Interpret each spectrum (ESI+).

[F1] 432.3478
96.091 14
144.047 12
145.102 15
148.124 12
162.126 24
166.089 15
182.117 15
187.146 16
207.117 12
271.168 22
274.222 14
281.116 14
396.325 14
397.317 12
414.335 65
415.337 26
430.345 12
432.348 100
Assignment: Ion formula probably C27H46NO3+. RT 364 s.

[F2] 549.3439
299.175 51 C18H23N2O2+
300.183 100 C18H24N2O2+•
301.189 51
302.193 8
424.260 12 C25H34N3O3+
425.267 19 C27H37O4+
426.275 52 C25H36N3O3+
427.278 14
549.346 35 C32H45N4O4+ precursor
Assignment: Ion C32H45N4O4+, likely [M+H]+ of C32H44N4O4; structure open. Likely class: Tetrapyrroles and derivatives. A better scan would help confirm this. RT 367 s.

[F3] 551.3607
299.175 19 C18H23N2O2+
300.182 35
301.191 59 C18H25N2O2+
302.193 12
424.259 5 C25H34N3O3+
425.266 5
426.275 100 C25H36N3O3+
427.279 26
428.278 6
549.343 9
551.359 50 C32H47N4O4+ precursor
Assignment: Ion formula probably C32H47N4O4+. RT 371 s.

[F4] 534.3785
121.068 9
121.099 8
136.077 9 C8H10NO+
147.115 11
180.098 17
257.137 9
281.225 15 C21H29+
299.237 21 C21H31O+
315.163 8
317.248 15 C21H33O2+
427.320 23 C28H43O3+
445.330 9 C28H45O4+
454.138 9
456.347 43 C29H46NO3+
474.357 100 C29H48NO4+
475.354 19
516.370 12 C31H50NO5+
534.377 35 C31H52NO6+ precursor
Assignment: Ion formula probably C31H52NO6+. RT 371 s.

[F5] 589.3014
297.123 60 C17H17N2O3+
298.126 12
299.137 8
346.191 5 C22H24N3O+
360.204 5
404.197 9 C24H26N3O3+
405.200 4
420.224 5
421.236 6
462.201 15 C26H28N3O5+
463.206 13 C30H27N2O3+
464.217 100 C26H30N3O5+
465.220 31
466.232 25 C26H32N3O5+
587.291 4
589.302 20 C33H41N4O6+ precursor
Assignment: Ion C33H41N4O6+, likely [M+H]+ of C33H40N4O6; structure open. Likely class: Tetrapyrroles and derivatives. RT 375 s.
Possible structures for C33H40N4O6 [M+H]+ (probability): CCC1=C(C)C(C=c2[nH]c(=Cc3[nH]c(CC4NC(=O)C(C)=C4CC)c(C)c3CCC(=O)O)c(CCC(=O)O)c2C)=NC1=O 0.47; something else 0.53

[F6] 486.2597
140.106 14 C8H14NO+
161.134 14 C12H17+
180.102 16 C10H14NO2+
182.083 18 C9H12NO3+
273.221 13 C19H29O+
286.130 10 C13H20NO6+
301.154 12 C17H21N2O3+
303.166 9
329.151 13 C18H21N2O4+
345.144 31 C18H21N2O5+
346.152 35 C18H22N2O5+•
347.155 12
361.174 74 C19H25N2O5+
362.179 23
383.295 9
412.318 11
430.331 32
486.260 100 C26H36N3O6+ precursor
Assignment: Ion C26H36N3O6+, likely [M+H]+ of C26H35N3O6; structure open. A better scan would help confirm this. RT 376 s.

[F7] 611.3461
108.085 7
150.092 44 C9H12NO+
151.095 11
166.085 22
167.090 7
168.102 100 C9H14NO2+
169.106 14
180.102 60 C10H14NO2+
181.108 8
233.163 7
275.176 47 C16H23N2O2+
276.179 11
287.138 11 C16H19N2O3+
293.185 92 C16H25N2O3+
294.189 14
303.171 11 C17H23N2O3+
325.198 7
487.272 6 C28H39O7+
Assignment: Ion C33H47N4O7+, likely [M+H]+ of C33H46N4O7; structure open. Likely class: Tetrapyrroles and derivatives. RT 385 s.

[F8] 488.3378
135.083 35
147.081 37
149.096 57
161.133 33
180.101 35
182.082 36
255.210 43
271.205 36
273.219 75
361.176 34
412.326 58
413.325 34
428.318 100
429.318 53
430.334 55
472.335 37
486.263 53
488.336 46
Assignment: Ion formula probably C29H46NO5+. RT 386 s.

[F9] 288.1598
115.056 17
116.059 6
122.038 6
132.055 9
137.060 39 C8H9O2+
138.065 6
143.050 28 C10H7O+
152.108 11 C9H14NO+
160.052 18 C10H8O2+•
161.059 9
171.043 28 C11H7O2+
175.075 14 C11H11O2+
188.047 14 C11H8O3+•
189.056 7 C11H9O3+
203.071 100 C12H11O3+
204.074 15
205.076 6
288.160 11 C17H22NO3+ precursor
Assignment: [M+H]+ of C17H21NO3; best candidate, uncertain: Feruperin, COc1cc(C=CC=CC(=O)N2CCCCC2)ccc1O. Likely class: Phenols. RT 387 s.
Possible structures for C17H21NO3 [M+H]+ (probability): Feruperin, COc1cc(C=CC=CC(=O)N2CCCCC2)ccc1O 0.66; COc1ccc(C=CC=CC(=O)N2CCCCC2)cc1O (in silico) 0.03; something else 0.31

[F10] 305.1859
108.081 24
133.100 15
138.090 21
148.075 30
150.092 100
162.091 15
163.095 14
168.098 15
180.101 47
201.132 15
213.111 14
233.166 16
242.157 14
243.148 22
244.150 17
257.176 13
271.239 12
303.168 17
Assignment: Candidate ion formulas, none certain: C17H25N2O3+ 0.32. RT 389 s.

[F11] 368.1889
105.070 15 C8H9+
106.076 19
111.026 22 C6H7S+
117.071 16 C9H9+
128.015 24
131.087 27
132.012 100 C4H6NO2S+
133.102 21 C10H13+
139.056 19 C11H7+
146.027 33 C5H8NO2S+
156.079 19
188.146 15 C10H22NS+
192.029 29 C9H6NO4+
262.164 42 C16H24NS+
308.170 62 C17H26NO2S+
322.182 39
323.191 19 C18H29NO2S+•
368.190 21 C19H30NO4S+ precursor
Assignment: Ion formula probably C19H30NO4S+. RT 393 s.

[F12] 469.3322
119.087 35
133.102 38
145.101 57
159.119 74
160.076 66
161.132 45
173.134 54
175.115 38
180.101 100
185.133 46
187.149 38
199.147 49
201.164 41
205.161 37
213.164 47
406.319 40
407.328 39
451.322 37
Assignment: The ion is C30H45O4+. RT 394 s.

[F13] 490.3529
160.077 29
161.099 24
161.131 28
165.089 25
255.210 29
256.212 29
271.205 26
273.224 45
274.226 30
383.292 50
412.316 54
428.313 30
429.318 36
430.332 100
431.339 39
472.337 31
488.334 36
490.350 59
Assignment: The ion is C29H48NO5+. A better scan would help confirm this. RT 395 s.

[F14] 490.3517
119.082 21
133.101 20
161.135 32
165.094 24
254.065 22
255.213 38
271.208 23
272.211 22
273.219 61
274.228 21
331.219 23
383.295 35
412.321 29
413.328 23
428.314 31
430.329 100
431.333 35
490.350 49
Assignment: Ion formula probably C29H48NO5+. RT 397 s.

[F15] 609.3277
126.093 14 C7H12NO+
148.072 9 C4H10N3O3+
150.090 23 C7H10N4+•
168.103 20 C9H14NO2+
180.101 18 C10H14NO2+
275.175 14 C16H23N2O2+
293.184 15
301.156 19 C17H21N2O3+
317.152 34 C17H21N2O4+
318.152 18 C21H20NO2+
331.166 20 C18H23N2O4+
343.165 13
344.176 10 C22H22N3O+
468.241 11 C27H34NO6+
484.244 100 C26H34N3O6+
485.250 21
486.259 18 C26H36N3O6+
609.319 10
Assignment: Ion C33H45N4O7+, likely [M+H]+ of C33H44N4O7; structure open. Likely class: Tetrapyrroles and derivatives. A better scan would help confirm this. RT 401 s.
Possible structures for C33H44N4O7 [M+H]+ (probability): CCC1=C(C)C(Cc2[nH]c(Cc3[nH]c(CC4NC(=O)C(C)=C4CCO)c(C)c3CCC(=O)O)c(CCC(=O)O)c2C)NC1=O 0.11; something else 0.89

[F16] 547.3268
255.148 31 C16H19N2O+
256.153 7
271.142 4 C11H19N4O4+
422.243 100 C25H32N3O3+
422.318 6 C27H40N3O+
423.246 36
424.251 6
547.325 23 C32H43N4O4+ precursor
Assignment: Ion C32H43N4O4+, likely [M+H]+ of C32H42N4O4; structure open. Likely class: Tetrapyrroles and derivatives. RT 413 s.

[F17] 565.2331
180.102 29 C10H14NO2+
294.111 100
295.115 21
312.120 8 C16H19NNaO4+
Assignment: Ion formula probably C32H34N2NaO6+. RT 414 s.

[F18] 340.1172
103.055 12 C8H7+
119.048 13 C8H7O+
128.070 9
131.047 29
133.066 20 C9H9O+
134.037 10
135.045 100 C8H7O2+
136.046 10
137.060 12 C8H9O2+
143.088 9
149.057 11
159.046 12
173.062 13
196.172 9
201.057 11
203.066 10
252.130 9
263.114 10
Assignment: Ion C19H18NO5+, likely [M+H]+ of C19H17NO5; structure open. RT 416 s.

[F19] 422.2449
108.082 7 C7H10N+
130.066 100 C9H8N+
131.069 10
150.092 6 C9H12NO+
168.102 45 C9H14NO2+
180.102 29 C10H14NO2+
293.185 9 C16H25N2O3+
295.143 5 C18H19N2O2+
Assignment: Ion C25H32N3O3+, likely [M+H]+ of C25H31N3O3; structure open. RT 424 s.

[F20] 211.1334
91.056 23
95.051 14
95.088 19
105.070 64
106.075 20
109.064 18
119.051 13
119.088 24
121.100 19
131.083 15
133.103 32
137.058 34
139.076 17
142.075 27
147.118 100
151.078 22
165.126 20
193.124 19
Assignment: The ion is C12H19O3+. A better scan would help confirm this. RT 427 s.

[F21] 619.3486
148.075 14
180.102 11 C10H14NO2+
202.084 68
203.087 6
315.168 100
316.171 21
327.170 29
328.170 6
619.349 24 C33H48N4NaO6+ precursor
Assignment: [M+Na]+ of C33H48N4O6, probably Stercobilinogen, CCC1C(=O)NC(Cc2[nH]c(Cc3[nH]c(CC4NC(=O)C(C)C4CC)c(C)c3CCC(=O)O)c(CCC(=O)O)c2C)C1C. RT 449 s.
Possible structures for C33H48N4O6 [M+Na]+ (probability): Stercobilinogen, CCC1C(=O)NC(Cc2[nH]c(Cc3[nH]c(CC4NC(=O)C(C)C4CC)c(C)c3CCC(=O)O)c(CCC(=O)O)c2C)C1C 0.76; something else 0.24

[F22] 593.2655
180.103 12 C10H14NO2+
308.128 100
309.131 19
310.141 8 C17H21NNaO3+
Assignment: Ion formula probably C34H38N2NaO6+. A better scan would help confirm this. RT 456 s.

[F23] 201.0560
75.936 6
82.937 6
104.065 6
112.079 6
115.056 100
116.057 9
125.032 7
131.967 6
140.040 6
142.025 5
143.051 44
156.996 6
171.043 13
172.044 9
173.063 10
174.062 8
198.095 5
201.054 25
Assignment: Ion formula probably C12H9O3+. A better scan would help confirm this. Some main peaks are unassigned, so the spectrum may be mixed. RT 456 s.

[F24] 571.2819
135.046 12 C8H7O2+
201.057 78
202.059 14
286.150 100
286.701 5
287.149 73 C14H23O6+
288.151 7
Assignment: The ion is C34H39N2O6+. RT 459 s.
Possible structures for C17H19NO3 [2M+H]+ (probability): Piperine, O=C(C=CC=Cc1ccc2c(c1)OCO2)N1CCCCC1 0.30; something else 0.70

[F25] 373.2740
105.072 14
133.102 12 C10H13+
135.045 100 C8H7O2+
135.122 11
136.047 17
145.100 10
146.073 9
147.118 18 C11H15+
151.078 14
152.082 9
161.133 9 C12H17+
175.113 9 C12H15O+
175.148 10 C13H19+
177.090 25 C11H13O2+
201.167 13
249.184 11 C16H25O2+
303.100 14
357.277 26
Assignment: Ion formula probably C24H37O3+. RT 461 s.
Possible structures for C24H36O3 [M+H]+ (probability): Anagestone acetate, CC(=O)OC1(C(C)=O)CCC2C3CC(C)C4=CCCCC4(C)C3CCC21C 0.25; something else 0.75

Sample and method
Sample origin: Homo sapiens
Instrument: maXis
Study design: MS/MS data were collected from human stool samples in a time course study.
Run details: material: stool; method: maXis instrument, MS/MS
Study: Human Stool Study from Human Stool
Keywords: Human, Time Course, Stool
Accession: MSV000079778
